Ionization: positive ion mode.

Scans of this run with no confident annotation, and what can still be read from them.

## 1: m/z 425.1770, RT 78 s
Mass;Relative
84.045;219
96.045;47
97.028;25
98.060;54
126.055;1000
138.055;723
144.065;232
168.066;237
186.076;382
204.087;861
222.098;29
[M+H]+ of C16H28N2O11; a weak lead is NAGOS-2, CC(=O)NC1C(O)OC(CO)C(OC2OC(CO)C(O)C(O)C2NC(C)=O)C1O or something close to it. Confidence 0.53.
Assigned peaks: m/z 84.045 C4H6NO+; m/z 96.045 C5H6NO+; m/z 98.060 C5H8NO+; m/z 126.055 C6H8NO2+; m/z 138.055 C7H8NO2+; m/z 144.065 C6H10NO3+; m/z 168.066 C8H10NO3+; m/z 186.076 C8H12NO4+; m/z 204.087 C8H14NO5+
Candidates for C16H28N2O11 [M+H]+, with the chance of each: NAGOS-2, CC(=O)NC1C(O)OC(CO)C(OC2OC(CO)C(O)C(O)C2NC(C)=O)C1O: 0.35; GlcpNAc-(1->3)-GalpNAc, CC(=O)NC1C(OC2C(O)C(CO)OC(O)C2NC(C)=O)OC(CO)C(O)C1O: 0.20; CC(=O)NC1C(O)OC(COC2OC(CO)C(O)C(O)C2NC(C)=O)C(O)C1O: 0.05; alpha-GalpNAc-(1->3)-GalfNAc, CC(=O)NC1C(OC2C(NC(C)=O)C(O)OC2C(O)CO)OC(CO)C(O)C1O: 0.04; not listed: 0.36

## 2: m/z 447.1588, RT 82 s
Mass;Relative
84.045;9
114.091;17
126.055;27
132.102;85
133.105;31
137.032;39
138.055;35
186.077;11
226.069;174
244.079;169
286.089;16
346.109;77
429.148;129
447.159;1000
[M+Na]+ of C16H28N2O11, probably NAGOS-2, CC(=O)NC1C(O)OC(CO)C(OC2OC(CO)C(O)C(O)C2NC(C)=O)C1O. Confidence 0.74.
Assigned peaks: m/z 84.045 C4H6NO+; m/z 114.091 C6H12NO+; m/z 126.055 C6H8NO2+; m/z 132.102 C6H14NO2+; m/z 137.032 C4H6N2NaO2+; m/z 138.055 C7H8NO2+; m/z 186.077 C8H12NO4+; m/z 226.069 C8H13NNaO5+; m/z 244.079 C8H15NNaO6+; m/z 286.089 C10H17NNaO7+; m/z 346.109 C12H21NNaO9+; m/z 429.148 C16H26N2NaO10+ loss of H2O; m/z 447.159 C16H28N2NaO11+ precursor
Candidates for C16H28N2O11 [M+Na]+, with the chance of each: NAGOS-2, CC(=O)NC1C(O)OC(CO)C(OC2OC(CO)C(O)C(O)C2NC(C)=O)C1O: 0.74; CC(=O)NC1C(O)OC(COC2OC(CO)C(O)C(O)C2NC(C)=O)C(O)C1O: 0.04; not listed: 0.22

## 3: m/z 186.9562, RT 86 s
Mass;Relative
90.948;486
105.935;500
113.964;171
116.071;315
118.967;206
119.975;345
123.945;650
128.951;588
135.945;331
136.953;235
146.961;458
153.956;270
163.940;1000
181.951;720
Reads as inorganic or metal-containing ion. Confidence 0.80.

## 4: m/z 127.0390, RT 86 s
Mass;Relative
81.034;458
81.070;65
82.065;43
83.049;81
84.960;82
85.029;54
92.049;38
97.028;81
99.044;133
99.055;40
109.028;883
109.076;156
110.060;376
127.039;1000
Composition C6H7O3+; not identified further. A better scan would help confirm this. Confidence 0.98.
Assigned peaks: m/z 81.034 C5H5O+ loss of CH2O2; m/z 83.049 C5H7O+ loss of CO2; m/z 85.029 C4H5O2+ loss of C2H2O; m/z 97.028 C5H5O2+ loss of CH2O; m/z 99.044 C5H7O2+ loss of CO; m/z 109.028 C6H5O2+ loss of H2O; m/z 127.039 C6H7O3+ precursor

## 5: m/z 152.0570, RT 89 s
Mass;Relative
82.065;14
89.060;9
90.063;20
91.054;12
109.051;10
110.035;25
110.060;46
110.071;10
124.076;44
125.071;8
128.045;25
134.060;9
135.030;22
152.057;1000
Composition C5H6N5O+; not identified further.

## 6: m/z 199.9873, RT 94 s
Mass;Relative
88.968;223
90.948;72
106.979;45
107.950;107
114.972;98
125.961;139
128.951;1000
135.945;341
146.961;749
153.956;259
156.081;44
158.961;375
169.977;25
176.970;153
Reads as inorganic or metal-containing ion. Confidence 0.80.

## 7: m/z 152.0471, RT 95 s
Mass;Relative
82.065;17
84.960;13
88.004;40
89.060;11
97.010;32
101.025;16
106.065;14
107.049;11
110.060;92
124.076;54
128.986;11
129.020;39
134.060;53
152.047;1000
By mass alone: 89.060 C4H9O2+.

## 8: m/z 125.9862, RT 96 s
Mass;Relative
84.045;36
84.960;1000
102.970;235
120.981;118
Reads as calcium adduct ion (CaC3H4NO2+). Confidence 0.65.
